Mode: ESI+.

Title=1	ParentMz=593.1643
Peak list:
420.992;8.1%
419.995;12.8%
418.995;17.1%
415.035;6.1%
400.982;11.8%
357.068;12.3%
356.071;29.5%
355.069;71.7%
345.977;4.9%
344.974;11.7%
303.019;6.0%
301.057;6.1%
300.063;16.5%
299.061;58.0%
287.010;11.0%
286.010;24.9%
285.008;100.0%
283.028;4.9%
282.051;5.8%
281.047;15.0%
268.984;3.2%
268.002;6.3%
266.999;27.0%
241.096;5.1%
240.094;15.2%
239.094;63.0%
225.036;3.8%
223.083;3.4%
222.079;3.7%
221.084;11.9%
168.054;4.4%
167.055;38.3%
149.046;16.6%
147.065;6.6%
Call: Likely siloxane background ion. Confidence 0.95. Observed at 13.6 min.

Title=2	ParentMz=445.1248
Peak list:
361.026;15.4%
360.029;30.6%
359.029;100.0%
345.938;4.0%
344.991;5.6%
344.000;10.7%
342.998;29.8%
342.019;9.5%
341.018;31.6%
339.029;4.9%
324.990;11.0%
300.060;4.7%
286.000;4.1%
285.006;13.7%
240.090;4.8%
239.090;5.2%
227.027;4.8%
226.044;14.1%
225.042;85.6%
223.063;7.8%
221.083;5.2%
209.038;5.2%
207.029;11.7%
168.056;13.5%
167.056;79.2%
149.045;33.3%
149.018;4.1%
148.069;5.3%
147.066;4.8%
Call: Likely siloxane background ion. Confidence 0.95. Observed at 13.6 min.

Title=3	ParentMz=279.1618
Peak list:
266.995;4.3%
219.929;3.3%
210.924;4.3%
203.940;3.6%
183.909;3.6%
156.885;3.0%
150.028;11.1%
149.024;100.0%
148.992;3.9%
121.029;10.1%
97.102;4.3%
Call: Likely formula C16H22O4 ([M+H]+, ion C16H23O4+). Likely class: Benzene and substituted derivatives. Confidence 0.81. Observed at 8.5 min.
Assigned peaks: 149.024 C8H5O3+ (loss of C8H18O); 121.029 C7H5O2+ (loss of C9H18O2); 97.102 C7H13+ (loss of C9H10O4)
Chance of each structure for C16H22O4 [M+H]+: Dibutyl phthalate, CCCCOC(=O)c1ccccc1C(=O)OCCCC, p=34%; Diisobutyl phthalate, CC(C)COC(=O)c1ccccc1C(=O)OCC(C)C, p=8%; something else, p=58%

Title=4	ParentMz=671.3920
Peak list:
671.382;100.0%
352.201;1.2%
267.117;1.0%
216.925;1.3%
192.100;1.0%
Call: Tentative composition C38H51N6O5+. Confidence 0.51. Observed at 16.0 min.

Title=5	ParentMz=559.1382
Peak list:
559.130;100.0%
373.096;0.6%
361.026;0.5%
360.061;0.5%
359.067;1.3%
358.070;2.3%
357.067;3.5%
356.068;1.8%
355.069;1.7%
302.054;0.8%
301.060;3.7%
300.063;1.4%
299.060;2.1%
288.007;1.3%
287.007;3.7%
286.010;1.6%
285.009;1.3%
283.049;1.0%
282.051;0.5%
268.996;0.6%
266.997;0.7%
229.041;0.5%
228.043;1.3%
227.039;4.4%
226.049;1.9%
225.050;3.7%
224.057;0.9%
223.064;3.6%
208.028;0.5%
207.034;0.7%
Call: Likely siloxane background ion. A better scan would help confirm this. Confidence 0.90. Observed at 12.2 min.

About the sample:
Mass spectrometer: maXis
Study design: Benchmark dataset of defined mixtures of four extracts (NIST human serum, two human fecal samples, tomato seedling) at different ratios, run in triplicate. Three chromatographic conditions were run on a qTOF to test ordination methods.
Run type: blank
Dataset: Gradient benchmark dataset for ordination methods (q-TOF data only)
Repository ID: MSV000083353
